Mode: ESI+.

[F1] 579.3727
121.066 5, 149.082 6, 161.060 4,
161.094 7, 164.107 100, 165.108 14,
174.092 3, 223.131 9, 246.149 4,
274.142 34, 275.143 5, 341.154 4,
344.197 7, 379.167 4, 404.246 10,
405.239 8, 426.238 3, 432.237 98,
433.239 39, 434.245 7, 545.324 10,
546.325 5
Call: Ion formula probably C30H51N4O7+. Estimated probability 0.51. Retention 5.0 min.
Annotated peaks: 432.237 C24H34NO6+ loss of C6H17N3O | 404.246 C23H34NO5+ loss of C7H17N3O2 | 344.197 C19H26N3O3+ | 246.149 C15H20NO2+ | 164.107 C10H14NO+ | 149.082 C7H9N4+ | 121.066 C8H9O+

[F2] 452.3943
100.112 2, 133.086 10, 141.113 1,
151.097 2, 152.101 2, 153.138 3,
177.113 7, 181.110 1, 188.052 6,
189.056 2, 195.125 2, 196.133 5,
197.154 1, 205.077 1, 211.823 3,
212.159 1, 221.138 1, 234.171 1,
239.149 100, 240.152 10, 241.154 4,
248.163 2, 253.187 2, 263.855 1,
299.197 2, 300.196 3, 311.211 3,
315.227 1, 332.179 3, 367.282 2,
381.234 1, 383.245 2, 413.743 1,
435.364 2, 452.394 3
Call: Likely formula C24H50O6 ([M+NH4]+, ion C24H54NO6+). Class: Organooxygen compounds. Estimated probability 0.89. Retention 7.8 min.
Annotated peaks: 452.394 C24H54NO6+ (precursor) | 239.149 C10H23O6+ | 196.133 C11H18NO2+
Candidates for C24H50O6 [M+NH4]+, with the chance of each: CCCCCCCCCCCCCCOCCOCCOCCOCCOCCO, p=0.43 | CCCCCCCCCCCCC(C)OCCOCCOCCOCCOCCO (in silico), p=0.05 | other, p=0.52

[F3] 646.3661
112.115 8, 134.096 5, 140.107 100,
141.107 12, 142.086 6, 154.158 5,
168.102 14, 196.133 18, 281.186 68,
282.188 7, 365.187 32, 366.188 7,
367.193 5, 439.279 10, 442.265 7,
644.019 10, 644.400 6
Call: Low-mass fragments fit 154.158 C10H20N+, 134.096 C9H12N+. Retention 5.3 min.

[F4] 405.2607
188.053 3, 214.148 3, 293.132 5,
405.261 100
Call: Ion formula probably C22H38NaO5+. Another ion of the same compound would help confirm this. Retention 6.0 min.

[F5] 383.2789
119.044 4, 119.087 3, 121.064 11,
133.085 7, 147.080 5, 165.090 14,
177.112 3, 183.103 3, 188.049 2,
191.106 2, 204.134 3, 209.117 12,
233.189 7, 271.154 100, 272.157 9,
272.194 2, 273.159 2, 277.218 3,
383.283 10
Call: Tentatively Triton X-45(n=4), CC(C)(C)CC(C)(C)c1ccc(OCCOCCOCCOCCO)cc1 (C22H38O5, [M+H]+). Class: Benzene and substituted derivatives. Estimated probability 0.69. Retention 5.5 min.
Annotated peaks: 383.283 C22H39O5+ (precursor) | 271.154 C14H23O5+ loss of C8H16 | 233.189 C16H25O+ loss of C6H14O4 | 209.117 C12H17O3+ loss of C10H22O2 | 165.090 C10H13O2+ | 147.080 C10H11O+ | 121.064 C8H9O+
Candidates for C22H38O5 [M+H]+, with the chance of each: Triton X-45(n=4), CC(C)(C)CC(C)(C)c1ccc(OCCOCCOCCOCCO)cc1, p=0.69 | CCCCCC(C)(C)c1ccc(OCCOCCOCCOCCO)cc1, p=0.04 | other, p=0.27

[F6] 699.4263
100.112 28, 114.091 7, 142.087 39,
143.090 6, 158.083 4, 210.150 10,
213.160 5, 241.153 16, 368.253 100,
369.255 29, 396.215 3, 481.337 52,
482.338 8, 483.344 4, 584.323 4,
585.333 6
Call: Low-mass fragments fit 142.087 C7H12NO2+, 100.112 C6H14N+. Retention 5.2 min.

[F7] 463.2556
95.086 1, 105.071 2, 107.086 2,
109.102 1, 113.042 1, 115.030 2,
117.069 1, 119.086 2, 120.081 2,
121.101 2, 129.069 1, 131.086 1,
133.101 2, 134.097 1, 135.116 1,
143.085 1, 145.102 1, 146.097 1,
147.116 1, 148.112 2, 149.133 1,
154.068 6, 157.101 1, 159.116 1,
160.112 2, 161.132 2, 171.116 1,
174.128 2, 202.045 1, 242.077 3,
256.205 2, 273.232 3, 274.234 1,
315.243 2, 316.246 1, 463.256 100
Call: Low-mass fragments fit 174.128 C12H16N+, 160.112 C11H14N+, 159.116 C12H15+, 157.101 C12H13+, 149.133 C11H17+, 148.112 C10H14N+, 147.116 C11H15+, 146.097 C10H12N+, 145.102 C11H13+, 143.085 C11H11+, 135.116 C10H15+, 134.097 C9H12N+, 133.101 C10H13+, 131.086 C10H11+, 129.069 C10H9+, 121.101 C9H13+, 120.081 C8H10N+, 119.086 C9H11+, 109.102 C8H13+, 107.086 C8H11+, 105.071 C8H9+, 95.086 C7H11+. Possible markers: 120.081 (phenylalanine immonium). Retention 5.4 min.

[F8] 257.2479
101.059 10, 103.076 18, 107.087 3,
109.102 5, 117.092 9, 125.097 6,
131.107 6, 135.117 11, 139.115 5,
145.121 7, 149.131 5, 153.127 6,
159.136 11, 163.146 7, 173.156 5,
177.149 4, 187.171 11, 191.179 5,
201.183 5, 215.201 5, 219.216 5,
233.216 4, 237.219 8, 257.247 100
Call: Composition C16H33O2+; not identified further. This scan alone may not settle the call. Retention 8.6 min.

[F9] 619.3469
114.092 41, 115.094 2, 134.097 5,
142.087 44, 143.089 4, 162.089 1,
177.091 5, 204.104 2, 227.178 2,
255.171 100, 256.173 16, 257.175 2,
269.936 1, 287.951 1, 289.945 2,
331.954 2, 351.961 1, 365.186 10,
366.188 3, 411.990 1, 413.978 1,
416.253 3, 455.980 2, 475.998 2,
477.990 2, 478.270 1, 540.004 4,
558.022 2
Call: Low-mass fragments fit 142.087 C7H12NO2+, 114.092 C6H12NO+. Retention 5.4 min.

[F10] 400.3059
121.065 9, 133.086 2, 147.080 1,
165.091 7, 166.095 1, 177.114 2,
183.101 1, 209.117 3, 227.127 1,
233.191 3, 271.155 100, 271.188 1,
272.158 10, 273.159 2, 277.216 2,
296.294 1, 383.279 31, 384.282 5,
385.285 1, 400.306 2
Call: Tentatively Triton X-45(n=4), CC(C)(C)CC(C)(C)c1ccc(OCCOCCOCCOCCO)cc1 (C22H38O5, [M+NH4]+). Class: Benzene and substituted derivatives. Estimated probability 0.68. Retention 5.5 min.
Annotated peaks: 400.306 C22H42NO5+ (precursor) | 383.279 C22H39O5+ loss of NH3 | 271.155 C14H23O5+ loss of C8H19N | 165.091 C10H13O2+ | 121.065 C8H9O+
Candidates for C22H38O5 [M+NH4]+, with the chance of each: Triton X-45(n=4), CC(C)(C)CC(C)(C)c1ccc(OCCOCCOCCOCCO)cc1, p=0.68 | CCCCCC(C)(C)c1ccc(OCCOCCOCCOCCO)cc1, p=0.03 | other, p=0.29

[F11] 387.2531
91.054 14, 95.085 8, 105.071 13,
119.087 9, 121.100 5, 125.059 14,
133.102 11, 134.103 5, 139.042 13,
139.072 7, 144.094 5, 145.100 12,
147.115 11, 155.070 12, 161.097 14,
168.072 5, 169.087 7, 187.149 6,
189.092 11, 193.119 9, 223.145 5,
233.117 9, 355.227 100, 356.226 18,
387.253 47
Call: Likely formula C24H34O4 ([M+H]+, ion C24H35O4+). Estimated probability 0.75. Retention 5.9 min.
Annotated peaks: 387.253 C24H35O4+ (precursor) | 355.227 C23H31O3+ loss of CH4O | 233.117 C14H17O3+ loss of C10H18O | 187.149 C14H19+ | 169.087 C9H13O3+ | 155.070 C8H11O3+ | 145.100 C11H13+ | 133.102 C10H13+ | 125.059 C7H9O2+ | 95.085 C7H11+ | 91.054 C7H7+

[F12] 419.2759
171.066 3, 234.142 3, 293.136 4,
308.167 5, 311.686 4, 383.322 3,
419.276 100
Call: Ion formula probably C23H40NaO5+. This scan alone may not settle the call. Retention 6.4 min.

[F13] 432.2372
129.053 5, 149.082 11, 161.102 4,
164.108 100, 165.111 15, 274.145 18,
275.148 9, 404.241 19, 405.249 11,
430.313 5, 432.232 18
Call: Precursor loses CO to 404.241. Low-mass fragments fit 164.108 C10H14NO+. Retention 4.9 min.

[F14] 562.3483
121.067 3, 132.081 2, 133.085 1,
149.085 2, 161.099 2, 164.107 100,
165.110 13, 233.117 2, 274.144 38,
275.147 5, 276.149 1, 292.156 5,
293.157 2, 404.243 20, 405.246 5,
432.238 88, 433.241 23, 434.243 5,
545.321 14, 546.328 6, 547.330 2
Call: Ion formula probably C30H48N3O7+. Another ion of the same compound would help confirm this. Estimated probability 0.72. Retention 5.0 min.
Annotated peaks: 545.321 C30H45N2O7+ loss of NH3 | 432.238 C24H34NO6+ loss of C6H14N2O | 404.243 C23H34NO5+ loss of C7H14N2O2 | 292.156 C16H22NO4+ | 274.144 C16H20NO3+ | 164.107 C10H14NO+

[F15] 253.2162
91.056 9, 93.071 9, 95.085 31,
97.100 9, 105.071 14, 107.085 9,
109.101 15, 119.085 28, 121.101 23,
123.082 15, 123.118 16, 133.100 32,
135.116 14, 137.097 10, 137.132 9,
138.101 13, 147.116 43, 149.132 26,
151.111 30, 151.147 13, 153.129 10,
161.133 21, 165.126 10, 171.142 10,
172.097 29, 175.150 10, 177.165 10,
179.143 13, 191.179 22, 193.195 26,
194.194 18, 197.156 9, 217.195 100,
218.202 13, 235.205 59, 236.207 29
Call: Likely formula C16H28O2 ([M+H]+, ion C16H29O2+). Estimated probability 0.75. Retention 6.9 min.
Annotated peaks: 235.205 C16H27O+ loss of H2O | 218.202 C16H26+• | 217.195 C16H25+ loss of 2 H2O | 193.195 C14H25+ loss of C2H4O2 | 191.179 C14H23+ loss of C2H6O2 | 179.143 C12H19O+ loss of C4H10O | 177.165 C13H21+ loss of C3H8O2 | 151.147 C11H19+ loss of C5H10O2 | 151.111 C10H15O+ loss of C6H14O | 149.132 C11H17+ loss of C5H12O2 | 137.132 C10H17+ loss of C6H12O2 | 135.116 C10H15+ loss of C6H14O2 | 123.118 C9H15+ loss of C7H14O2 | 121.101 C9H13+ loss of C7H16O2 | 119.085 C9H11+ loss of C7H18O2 | 109.101 C8H13+ loss of C8H16O2 | 107.085 C8H11+ loss of C8H18O2 | 105.071 C8H9+ loss of C8H20O2 | 95.085 C7H11+ loss of C9H18O2
Candidates for C16H28O2 [M+H]+, with the chance of each: 5-[(Z)-dodec-5-enyl]oxolan-2-one, CCCCCCC=CCCCCC1CCC(=O)O1, p=0.27 | 6-[(Z)-undec-4-enyl]oxan-2-one, CCCCCCC=CCCCC1CCCC(=O)O1, p=0.04 | other, p=0.69

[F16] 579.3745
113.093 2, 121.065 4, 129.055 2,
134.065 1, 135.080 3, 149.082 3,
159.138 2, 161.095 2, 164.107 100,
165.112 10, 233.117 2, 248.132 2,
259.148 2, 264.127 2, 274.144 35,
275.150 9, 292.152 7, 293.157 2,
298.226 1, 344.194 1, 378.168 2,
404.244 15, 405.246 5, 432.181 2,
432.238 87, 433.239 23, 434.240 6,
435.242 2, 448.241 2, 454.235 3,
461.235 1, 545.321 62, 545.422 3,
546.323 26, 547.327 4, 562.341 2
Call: Ion formula probably C30H51N4O7+. Estimated probability 0.51. Retention 5.2 min.
Annotated peaks: 432.238 C24H34NO6+ loss of C6H17N3O | 404.244 C23H34NO5+ loss of C7H17N3O2 | 274.144 C16H20NO3+ | 164.107 C10H14NO+

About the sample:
Source: Cyanobacteria
MS platform: maXis
Dataset: Cyanobacteria Plate 32 33 34
